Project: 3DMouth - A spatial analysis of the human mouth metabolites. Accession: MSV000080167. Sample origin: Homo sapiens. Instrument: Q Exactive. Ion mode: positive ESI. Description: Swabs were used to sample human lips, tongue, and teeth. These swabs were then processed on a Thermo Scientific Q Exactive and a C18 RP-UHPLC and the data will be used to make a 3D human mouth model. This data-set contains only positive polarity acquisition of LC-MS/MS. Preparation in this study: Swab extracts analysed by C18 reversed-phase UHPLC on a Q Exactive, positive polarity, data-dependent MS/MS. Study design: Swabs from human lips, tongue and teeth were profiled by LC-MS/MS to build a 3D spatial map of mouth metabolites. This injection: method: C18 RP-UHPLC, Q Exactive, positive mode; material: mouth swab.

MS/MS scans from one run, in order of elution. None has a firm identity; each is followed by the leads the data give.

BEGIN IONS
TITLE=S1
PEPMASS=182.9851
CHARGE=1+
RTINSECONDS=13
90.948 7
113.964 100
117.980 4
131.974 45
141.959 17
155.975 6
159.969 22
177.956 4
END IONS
Likely inorganic or metal-containing ion. Confidence 0.80.

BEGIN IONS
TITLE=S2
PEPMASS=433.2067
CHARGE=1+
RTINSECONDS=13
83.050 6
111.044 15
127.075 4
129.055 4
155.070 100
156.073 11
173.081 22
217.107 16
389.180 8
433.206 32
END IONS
[M+H]+ of C20H32O10; best candidate, uncertain: 1,4,7,14,17,20-hexaoxacyclohexacosane-8,13,21,26-tetrone, O=C1CCCCC(=O)OCCOCCOC(=O)CCCCC(=O)OCCOCCO1. Class: Carboxylic acids and derivatives. Confidence 0.67.
Assigned peaks: 83.050 = C5H7O+; 111.044 = C6H7O2+; 127.075 = C7H11O2+; 129.055 = C6H9O3+; 173.081 = C8H13O4+; 217.107 = C10H17O5+; 389.180 = C18H29O9+; 433.206 = C20H33O10+ (precursor)
Ranked candidates for C20H32O10 [M+H]+: 1,4,7,14,17,20-hexaoxacyclohexacosane-8,13,21,26-tetrone, O=C1CCCCC(=O)OCCOCCOC(=O)CCCCC(=O)OCCOCCO1, p=0.67; other, p=0.33

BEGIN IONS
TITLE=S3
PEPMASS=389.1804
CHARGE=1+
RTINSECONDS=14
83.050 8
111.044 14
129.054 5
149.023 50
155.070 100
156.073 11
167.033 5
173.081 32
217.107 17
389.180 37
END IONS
[M+H]+ of C18H28O9; best candidate, uncertain: 1,4,7,14,17-pentaoxacyclotricosane-8,13,18,23-tetrone, O=C1CCCCC(=O)OCCOC(=O)CCCCC(=O)OCCOCCO1. Confidence 0.65.
Assigned peaks: 83.050 = C5H7O+; 111.044 = C6H7O2+; 129.054 = C6H9O3+; 149.023 = C8H5O3+; 167.033 = C8H7O4+; 173.081 = C8H13O4+; 217.107 = C10H17O5+; 389.180 = C18H29O9+ (precursor)
Ranked candidates for C18H28O9 [M+H]+: 1,4,7,14,17-pentaoxacyclotricosane-8,13,18,23-tetrone, O=C1CCCCC(=O)OCCOC(=O)CCCCC(=O)OCCOCCO1, p=0.65; other, p=0.35

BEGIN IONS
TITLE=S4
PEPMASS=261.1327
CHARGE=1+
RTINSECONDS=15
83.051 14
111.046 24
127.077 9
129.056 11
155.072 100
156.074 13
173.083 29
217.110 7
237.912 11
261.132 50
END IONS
Probably not a sample metabolite as such: magnesium adduct ion, MgC12H19N3O2+. Confidence 0.65.

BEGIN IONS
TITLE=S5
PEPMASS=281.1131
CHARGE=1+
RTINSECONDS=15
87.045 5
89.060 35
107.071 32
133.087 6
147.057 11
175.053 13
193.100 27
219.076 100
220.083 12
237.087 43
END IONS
Tentative composition C13H17N2O5+. A better scan would help confirm this. Confidence 0.66.
Assigned peaks: 87.045 = C4H7O2+; 89.060 = C4H9O2+; 107.071 = C4H11O3+; 147.057 = C8H7N2O+; 219.076 = C11H11N2O3+; 237.087 = C11H13N2O4+
Ranked candidates for C13H18N2O6 [M+H-H2O]+: Cc1ccc(NC(=O)OCCO)cc1NC(=O)OCCO, p=0.21; other, p=0.79

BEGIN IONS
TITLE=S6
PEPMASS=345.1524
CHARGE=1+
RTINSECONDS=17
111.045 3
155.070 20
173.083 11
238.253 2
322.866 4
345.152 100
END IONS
Tentative composition C16H25O8+. This ion alone may not settle the call. Confidence 0.57.
Assigned peaks: 111.045 = C6H7O2+; 345.152 = C16H25O8+ (precursor)

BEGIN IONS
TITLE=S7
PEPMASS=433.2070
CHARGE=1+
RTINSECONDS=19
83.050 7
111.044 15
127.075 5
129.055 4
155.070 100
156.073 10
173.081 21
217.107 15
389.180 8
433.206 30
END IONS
[M+H]+ of C20H32O10; best candidate, uncertain: 1,4,7,14,17,20-hexaoxacyclohexacosane-8,13,21,26-tetrone, O=C1CCCCC(=O)OCCOCCOC(=O)CCCCC(=O)OCCOCCO1. Class: Carboxylic acids and derivatives. Confidence 0.67.
Assigned peaks: 83.050 = C5H7O+; 111.044 = C6H7O2+; 127.075 = C7H11O2+; 129.055 = C6H9O3+; 173.081 = C8H13O4+; 217.107 = C10H17O5+; 389.180 = C18H29O9+; 433.206 = C20H33O10+ (precursor)
Ranked candidates for C20H32O10 [M+H]+: 1,4,7,14,17,20-hexaoxacyclohexacosane-8,13,21,26-tetrone, O=C1CCCCC(=O)OCCOCCOC(=O)CCCCC(=O)OCCOCCO1, p=0.67; other, p=0.33

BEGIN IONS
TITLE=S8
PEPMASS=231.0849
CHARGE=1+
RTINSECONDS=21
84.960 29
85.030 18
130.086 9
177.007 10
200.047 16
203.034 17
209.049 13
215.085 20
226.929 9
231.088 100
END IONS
Tentative composition C9H12N4NaO2+. This ion alone may not settle the call.

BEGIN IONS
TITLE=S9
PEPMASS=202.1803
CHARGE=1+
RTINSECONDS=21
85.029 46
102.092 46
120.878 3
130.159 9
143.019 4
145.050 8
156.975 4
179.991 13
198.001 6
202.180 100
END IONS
[M+H]+ of C11H23NO2; best candidate, uncertain: 4-Hydroxy-1-(2-hydroxyethyl)-2,2,6,6-tetramethylpiperidine, CC1(C)CC(O)CC(C)(C)N1CCO. Confidence 0.67.
Assigned peaks: 85.029 = C4H5O2+; 102.092 = C5H12NO+; 130.159 = C8H20N+; 202.180 = C11H24NO2+ (precursor)
Ranked candidates for C11H23NO2 [M+H]+: 4-Hydroxy-1-(2-hydroxyethyl)-2,2,6,6-tetramethylpiperidine, CC1(C)CC(O)CC(C)(C)N1CCO, p=0.67; other, p=0.33

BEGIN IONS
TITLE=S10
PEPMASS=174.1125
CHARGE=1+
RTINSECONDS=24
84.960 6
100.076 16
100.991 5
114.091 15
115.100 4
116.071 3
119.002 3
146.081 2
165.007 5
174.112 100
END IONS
Likely formula C8H15NO3 ([M+H]+, ion C8H16NO3+). Confidence 0.88.
Assigned peaks: 100.076 = C5H10NO+; 114.091 = C6H12NO+; 116.071 = C5H10NO2+; 146.081 = C6H12NO3+; 174.112 = C8H16NO3+ (precursor)

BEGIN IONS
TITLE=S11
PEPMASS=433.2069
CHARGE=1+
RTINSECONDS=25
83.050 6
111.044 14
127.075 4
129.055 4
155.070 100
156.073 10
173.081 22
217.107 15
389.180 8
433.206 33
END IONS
[M+H]+ of C20H32O10; best candidate, uncertain: 1,4,7,14,17,20-hexaoxacyclohexacosane-8,13,21,26-tetrone, O=C1CCCCC(=O)OCCOCCOC(=O)CCCCC(=O)OCCOCCO1. Class: Carboxylic acids and derivatives. Confidence 0.67.
Assigned peaks: 83.050 = C5H7O+; 111.044 = C6H7O2+; 127.075 = C7H11O2+; 129.055 = C6H9O3+; 173.081 = C8H13O4+; 217.107 = C10H17O5+; 389.180 = C18H29O9+; 433.206 = C20H33O10+ (precursor)
Ranked candidates for C20H32O10 [M+H]+: 1,4,7,14,17,20-hexaoxacyclohexacosane-8,13,21,26-tetrone, O=C1CCCCC(=O)OCCOCCOC(=O)CCCCC(=O)OCCOCCO1, p=0.67; other, p=0.33

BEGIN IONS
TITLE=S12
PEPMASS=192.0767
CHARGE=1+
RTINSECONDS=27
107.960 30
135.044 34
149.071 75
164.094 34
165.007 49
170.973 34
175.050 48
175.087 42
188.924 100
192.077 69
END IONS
Composition C9H10N3O2+; not identified further. A better scan would help confirm this. Much of the strong signal is not assigned to this ion.

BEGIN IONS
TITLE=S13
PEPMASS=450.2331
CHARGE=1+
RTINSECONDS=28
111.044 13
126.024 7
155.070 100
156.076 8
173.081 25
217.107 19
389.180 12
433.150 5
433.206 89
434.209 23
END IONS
[M+NH4]+ of C20H32O10, probably 1,4,7,14,17,20-hexaoxacyclohexacosane-8,13,21,26-tetrone, O=C1CCCCC(=O)OCCOCCOC(=O)CCCCC(=O)OCCOCCO1. Class: Carboxylic acids and derivatives. Confidence 0.74.
Assigned peaks: 111.044 = C6H7O2+; 173.081 = C8H13O4+; 217.107 = C10H17O5+; 389.180 = C18H29O9+; 433.206 = C20H33O10+
Ranked candidates for C20H32O10 [M+NH4]+: 1,4,7,14,17,20-hexaoxacyclohexacosane-8,13,21,26-tetrone, O=C1CCCCC(=O)OCCOCCOC(=O)CCCCC(=O)OCCOCCO1, p=0.74; other, p=0.26

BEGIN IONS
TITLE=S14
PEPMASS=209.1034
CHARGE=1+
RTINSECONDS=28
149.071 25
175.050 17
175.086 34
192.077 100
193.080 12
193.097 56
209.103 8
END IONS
Likely formula C9H12N4O2 ([M+H]+, ion C9H13N4O2+). Confidence 0.72.
Assigned peaks: 149.071 = C8H9N2O+; 192.077 = C9H10N3O2+; 209.103 = C9H13N4O2+ (precursor)
Ranked candidates for C9H12N4O2 [M+H]+: [3-(carbamoylamino)-4-methylphenyl]urea, Cc1ccc(NC(N)=O)cc1NC(N)=O, p=0.41; [3-(carbamoylamino)-2-methylphenyl]urea, Cc1c(NC(N)=O)cccc1NC(N)=O, p=0.03; other, p=0.56

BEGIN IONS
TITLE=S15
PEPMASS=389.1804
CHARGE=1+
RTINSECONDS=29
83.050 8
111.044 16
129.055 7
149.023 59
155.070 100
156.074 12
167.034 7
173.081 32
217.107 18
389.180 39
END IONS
[M+H]+ of C18H28O9; best candidate, uncertain: 1,4,7,14,17-pentaoxacyclotricosane-8,13,18,23-tetrone, O=C1CCCCC(=O)OCCOC(=O)CCCCC(=O)OCCOCCO1. Confidence 0.65.
Assigned peaks: 83.050 = C5H7O+; 111.044 = C6H7O2+; 129.055 = C6H9O3+; 149.023 = C8H5O3+; 167.034 = C8H7O4+; 173.081 = C8H13O4+; 217.107 = C10H17O5+; 389.180 = C18H29O9+ (precursor)
Ranked candidates for C18H28O9 [M+H]+: 1,4,7,14,17-pentaoxacyclotricosane-8,13,18,23-tetrone, O=C1CCCCC(=O)OCCOC(=O)CCCCC(=O)OCCOCCO1, p=0.65; other, p=0.35
